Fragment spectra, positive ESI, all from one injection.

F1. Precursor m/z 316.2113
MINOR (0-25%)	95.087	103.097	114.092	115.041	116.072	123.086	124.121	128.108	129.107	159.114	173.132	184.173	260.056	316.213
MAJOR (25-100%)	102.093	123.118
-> The ion is C16H30NO5+. This scan alone may not settle the call. Much of the strong signal is not assigned to this ion. Eluted at 140 s.

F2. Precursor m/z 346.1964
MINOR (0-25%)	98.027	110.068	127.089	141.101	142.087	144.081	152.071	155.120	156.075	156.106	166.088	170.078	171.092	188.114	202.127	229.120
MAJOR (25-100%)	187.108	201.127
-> Ion formula probably C15H28N3O6+. This scan alone may not settle the call. Estimated probability 0.82. Eluted at 148 s.
Ranked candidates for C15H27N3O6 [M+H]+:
- 0.10 Asp-Val-Leu, CC(C)CC(NC(=O)C(NC(=O)C(N)CC(=O)O)C(C)C)C(=O)O
- 0.08 Asp-Val-Ile, CCC(C)C(NC(=O)C(NC(=O)C(N)CC(=O)O)C(C)C)C(=O)O
- 0.82 not listed

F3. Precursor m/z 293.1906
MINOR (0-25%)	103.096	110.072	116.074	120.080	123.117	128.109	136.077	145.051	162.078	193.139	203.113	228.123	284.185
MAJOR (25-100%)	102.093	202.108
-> Low-mass fragments fit 123.117 C9H15+, 102.093 C5H12NO+. Formula: undetermined. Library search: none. Eluted at 155 s.

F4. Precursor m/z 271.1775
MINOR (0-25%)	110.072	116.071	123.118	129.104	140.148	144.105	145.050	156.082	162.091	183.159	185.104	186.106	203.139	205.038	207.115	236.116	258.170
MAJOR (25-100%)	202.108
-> Low-mass fragments fit 123.118 C9H15+, 116.071 C5H10NO2+. Formula: undetermined. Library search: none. Eluted at 159 s.

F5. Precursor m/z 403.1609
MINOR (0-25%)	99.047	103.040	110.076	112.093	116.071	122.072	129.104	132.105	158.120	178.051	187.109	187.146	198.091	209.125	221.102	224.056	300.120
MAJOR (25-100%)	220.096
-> Fragments: 300.120 C12H18N3O6+, 224.056 C10H10NO5+, 116.071 C5H10NO2+, 103.040 C4H7O3+. Ion formula probably C19H23N4O6+. Estimated probability 0.54. Eluted at 161 s.

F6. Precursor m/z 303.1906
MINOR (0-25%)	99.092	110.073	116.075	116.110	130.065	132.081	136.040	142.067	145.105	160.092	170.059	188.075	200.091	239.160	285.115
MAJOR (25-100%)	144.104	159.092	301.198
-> Ion formula probably C14H27N2O5+. This scan alone may not settle the call. Much of the strong signal is not assigned to this ion. Eluted at 162 s.

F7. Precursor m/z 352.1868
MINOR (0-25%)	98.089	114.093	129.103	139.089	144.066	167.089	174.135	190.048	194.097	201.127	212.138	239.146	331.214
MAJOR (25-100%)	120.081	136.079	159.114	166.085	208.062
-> Ion formula probably C17H26N3O5+. Estimated probability 0.57. Eluted at 164 s.
Ranked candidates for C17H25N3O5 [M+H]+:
- 0.10 Ser-Val-Phe, CC(C)C(NC(=O)C(N)CO)C(=O)NC(Cc1ccccc1)C(=O)O
- 0.05 CCC(NC(=O)C(N)C(C)O)C(=O)NC(Cc1ccccc1)C(=O)O (in silico)
- 0.03 CC(C)C(NC(=O)C(O)CN)C(=O)NC(Cc1ccccc1)C(=O)O
- 0.82 not listed

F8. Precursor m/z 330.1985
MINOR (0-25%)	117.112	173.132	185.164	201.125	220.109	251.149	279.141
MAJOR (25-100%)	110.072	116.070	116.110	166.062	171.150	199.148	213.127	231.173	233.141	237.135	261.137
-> Low-mass fragments fit 116.070 C5H10NO2+. Formula: undetermined. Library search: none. Eluted at 164 s.

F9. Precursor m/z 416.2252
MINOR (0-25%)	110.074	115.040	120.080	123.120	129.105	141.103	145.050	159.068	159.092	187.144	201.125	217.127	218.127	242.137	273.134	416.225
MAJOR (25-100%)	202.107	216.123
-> Likely formula C20H33NO8 ([M+H]+, ion C20H34NO8+). This scan alone may not settle the call. Estimated probability 0.81. Eluted at 166 s.
Ranked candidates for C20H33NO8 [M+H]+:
- 0.14 COC(=O)CCC(=O)OCCN1C(C)(C)CC(OC(=O)CCC(=O)O)CC1(C)C (in silico)
- 0.86 not listed

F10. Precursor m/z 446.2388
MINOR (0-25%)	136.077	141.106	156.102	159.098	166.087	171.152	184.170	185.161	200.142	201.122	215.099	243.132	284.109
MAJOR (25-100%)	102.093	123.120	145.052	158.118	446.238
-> Low-mass fragments fit 136.077 C8H10NO+, 102.093 C5H12NO+. Formula: undetermined. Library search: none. Eluted at 169 s.

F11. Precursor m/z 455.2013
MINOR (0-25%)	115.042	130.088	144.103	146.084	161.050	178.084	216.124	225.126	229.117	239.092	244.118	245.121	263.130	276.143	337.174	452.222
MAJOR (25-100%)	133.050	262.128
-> Low-mass fragments fit 144.103 C7H14NO2+, 130.088 C6H12NO2+. Formula: undetermined. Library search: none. Eluted at 174 s.

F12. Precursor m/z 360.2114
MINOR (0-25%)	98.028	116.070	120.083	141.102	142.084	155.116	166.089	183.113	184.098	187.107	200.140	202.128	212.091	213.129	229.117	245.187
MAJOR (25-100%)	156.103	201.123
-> Likely formula C16H29N3O6 ([M+H]+, ion C16H30N3O6+). Estimated probability 0.73. Eluted at 174 s.

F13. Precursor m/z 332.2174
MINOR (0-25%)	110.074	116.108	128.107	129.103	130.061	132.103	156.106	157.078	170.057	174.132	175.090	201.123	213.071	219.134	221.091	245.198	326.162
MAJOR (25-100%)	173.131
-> Fragment formulas: 201.123 C9H17N2O3+, 170.057 C6H8N3O3+, 132.103 C6H14NO2+, 128.107 C7H14NO+. Likely formula C15H29N3O5 ([M+H]+, ion C15H30N3O5+). Much of the strong signal is not assigned to this ion. Eluted at 177 s.

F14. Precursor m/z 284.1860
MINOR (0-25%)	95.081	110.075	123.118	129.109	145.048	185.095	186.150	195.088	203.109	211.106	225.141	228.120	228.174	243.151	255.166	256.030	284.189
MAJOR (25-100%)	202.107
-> Ion formula probably C15H26NO4+. This scan alone may not settle the call. Estimated probability 0.85. Eluted at 179 s.

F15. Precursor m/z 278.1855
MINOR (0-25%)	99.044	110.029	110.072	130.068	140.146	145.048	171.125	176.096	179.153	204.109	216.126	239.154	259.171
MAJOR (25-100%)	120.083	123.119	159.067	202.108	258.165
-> Formula: undetermined. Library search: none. Eluted at 180 s.

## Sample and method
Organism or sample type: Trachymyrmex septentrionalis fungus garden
Mass spectrometer: maXis
Run details: material: fungus garden; method: C18 reversed phase, ESI positive, maXis Q-TOF; extract: dichloromethane:methanol 2:1
Project: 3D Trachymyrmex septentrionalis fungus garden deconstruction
